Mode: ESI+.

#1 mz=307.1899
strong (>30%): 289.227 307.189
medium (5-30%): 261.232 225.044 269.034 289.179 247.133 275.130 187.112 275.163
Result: Formula: undetermined. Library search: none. It comes off at 525 s.

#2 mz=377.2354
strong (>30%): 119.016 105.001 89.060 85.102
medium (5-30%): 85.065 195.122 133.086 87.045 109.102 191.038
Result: Likely formula C19H36O5S ([M+H]+, ion C19H37O5S+). Likely class: Carboxylic acids and derivatives. This scan alone may not settle the call. Confidence 0.86. It comes off at 649 s.
Peaks:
- 195.122: C8H19O5+
- 191.038: C7H11O4S+
- 119.016: C4H7O2S+
- 109.102: C8H13+
- 105.001: C3H5O2S+
- 87.045: C4H7O2+
- 85.102: C6H13+
- 85.065: C5H9O+

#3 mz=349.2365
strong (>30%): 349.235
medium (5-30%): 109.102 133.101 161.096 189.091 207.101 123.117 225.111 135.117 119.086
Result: Fragments with one fitting formula: 135.117 C10H15+, 133.101 C10H13+, 123.117 C9H15+, 119.086 C9H11+, 109.102 C8H13+. Formula: undetermined. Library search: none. It comes off at 624 s.

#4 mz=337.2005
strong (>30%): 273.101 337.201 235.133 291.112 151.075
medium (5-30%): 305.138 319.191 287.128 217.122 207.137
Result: The ion is C19H29O5+. Confidence 0.99. It comes off at 475 s.
Peaks:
- 337.201: C19H29O5+ precursor
- 319.191: C19H27O4+ loss of H2O
- 235.133: C14H19O3+
- 217.122: C14H17O2+
- 151.075: C9H11O2+

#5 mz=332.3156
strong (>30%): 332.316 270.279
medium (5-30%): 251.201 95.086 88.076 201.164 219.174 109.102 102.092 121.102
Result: Best ion formula, uncertain: C19H42NO3+. Confidence 0.72. It comes off at 569 s.
Peaks:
- 332.316: C19H42NO3+ precursor
- 270.279: C17H36NO+ loss of C2H6O2
- 121.102: C9H13+
- 109.102: C8H13+
- 95.086: C7H11+

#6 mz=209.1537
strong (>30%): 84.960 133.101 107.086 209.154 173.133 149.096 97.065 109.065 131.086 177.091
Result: The ion is C13H21O2+. Possibly formed in the source. Confidence 1.00. It comes off at 488 s.
Peaks:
- 209.154: C13H21O2+ precursor
- 173.133: C13H17+ loss of 2 H2O
- 149.096: C10H13O+ loss of C3H8O
- 133.101: C10H13+ loss of C3H8O2
- 131.086: C10H11+ loss of C3H10O2
- 109.065: C7H9O+
- 107.086: C8H11+
- 97.065: C6H9O+

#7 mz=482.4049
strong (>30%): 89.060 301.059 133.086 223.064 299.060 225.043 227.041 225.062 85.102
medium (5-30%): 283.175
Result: Likely formula C25H52O7 ([M+NH4]+, ion C25H56NO7+). It comes off at 651 s.

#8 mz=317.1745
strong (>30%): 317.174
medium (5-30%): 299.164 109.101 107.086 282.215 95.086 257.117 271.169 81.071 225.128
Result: The ion is C19H25O4+. Confidence 0.99. It comes off at 539 s.
Peaks:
- 317.174: C19H25O4+ precursor
- 271.169: C18H23O2+ loss of CH2O2
- 257.117: C16H17O3+ loss of C3H8O
- 225.128: C16H17O+ loss of C3H8O3
- 109.101: C8H13+
- 107.086: C8H11+
- 95.086: C7H11+
- 81.071: C6H9+
Possible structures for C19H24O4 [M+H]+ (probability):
- 0.04 gibberellin A9, C=C1CC23CC1CCC2C12CCCC(C)(C(=O)O1)C2C3C(=O)O
- 0.04 CC1=C2C=C3CCC4C(C)(C)OC(=O)CC4(C)C3CC2OC1=O
- 0.04 Nagilactone f, CC(C)C1OC(=O)C=C2C1=CC1OC(=O)C3(C)CCCC2(C)C13
- 0.88 something else

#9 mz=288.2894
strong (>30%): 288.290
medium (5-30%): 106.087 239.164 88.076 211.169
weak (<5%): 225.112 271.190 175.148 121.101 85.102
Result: The ion is C17H38NO2+. It comes off at 556 s.

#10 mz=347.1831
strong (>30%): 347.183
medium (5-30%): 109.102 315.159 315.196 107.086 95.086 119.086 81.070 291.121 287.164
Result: Best ion formula, uncertain: C18H28NaO5+. Another ion of the same compound would help confirm this. Confidence 0.66. It comes off at 606 s.
Peaks:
- 347.183: C18H28NaO5+ precursor
- 291.121: C14H20NaO5+ loss of C4H8
- 287.164: C18H23O3+ loss of H5NaO2
- 119.086: C9H11+
- 109.102: C8H13+
- 107.086: C8H11+
- 95.086: C7H11+
- 81.070: C6H9+

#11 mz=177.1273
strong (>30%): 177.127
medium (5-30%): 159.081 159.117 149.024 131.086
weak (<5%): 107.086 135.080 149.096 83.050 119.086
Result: The ion is C12H17O+. Confidence 1.00. It comes off at 472 s.
Peaks:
- 177.127: C12H17O+ precursor
- 159.117: C12H15+ loss of H2O
- 149.096: C10H13O+ loss of C2H4
- 135.080: C9H11O+ loss of C3H6
- 131.086: C10H11+ loss of C2H6O
- 119.086: C9H11+ loss of C3H6O
- 107.086: C8H11+ loss of C4H6O
- 83.050: C5H7O+ loss of C7H10

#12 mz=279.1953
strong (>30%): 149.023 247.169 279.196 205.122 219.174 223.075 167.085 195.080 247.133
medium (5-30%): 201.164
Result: The ion is C17H27O3+. Confidence 1.00. It comes off at 610 s.
Peaks:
- 279.196: C17H27O3+ precursor
- 247.169: C16H23O2+ loss of CH4O
- 219.174: C15H23O+ loss of C2H4O2
- 205.122: C13H17O2+ loss of C4H10O
- 201.164: C15H21+ loss of C2H6O3

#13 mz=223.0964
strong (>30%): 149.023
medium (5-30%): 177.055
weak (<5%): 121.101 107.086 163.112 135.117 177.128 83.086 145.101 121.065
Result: Tentatively Diethyl phthalate, CCOC(=O)c1ccccc1C(=O)OCC or a related isomer (C12H14O4, [M+H]+). Confidence 0.59. It comes off at 541 s.
Peaks:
- 177.055: C10H9O3+ loss of C2H6O
- 149.023: C8H5O3+ loss of C4H10O
Possible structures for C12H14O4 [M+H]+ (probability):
- 0.46 Diethyl phthalate, CCOC(=O)c1ccccc1C(=O)OCC
- 0.54 something else

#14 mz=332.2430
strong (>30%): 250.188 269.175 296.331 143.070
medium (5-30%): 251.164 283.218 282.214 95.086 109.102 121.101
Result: The ion is C17H34NO5+. This scan alone may not settle the call. It comes off at 618 s.

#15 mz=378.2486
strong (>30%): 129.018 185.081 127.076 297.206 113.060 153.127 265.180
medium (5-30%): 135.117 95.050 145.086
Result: Tentatively Tributyl citrate, CCCCOC(=O)CC(O)(CC(=O)OCCCC)C(=O)OCCCC or a related isomer (C18H32O7, [M+NH4]+). Confidence 0.66. It comes off at 632 s.
Peaks:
- 297.206: C17H29O4+ loss of CH7NO3
- 265.180: C16H25O3+
- 185.081: C9H13O4+
- 153.127: C10H17O+
- 145.086: C7H13O3+
- 135.117: C10H15+
- 129.018: C5H5O4+
- 127.076: C7H11O2+
- 113.060: C6H9O2+
- 95.050: C6H7O+

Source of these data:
Acquired on: Q Exactive
Study design: Marine dissolved organic matter from surface seawater at a pier was analysed by two-dimensional LC-MS/MS. Fractions from the first-dimension separation and pooled samples were measured, with blanks for background.
Sample: method: acidic mobile phase; run type: pooled QC
Title: 2D-DOM I
Keywords: DOM, Metabolomics, Non-targted Metabolomics
Repository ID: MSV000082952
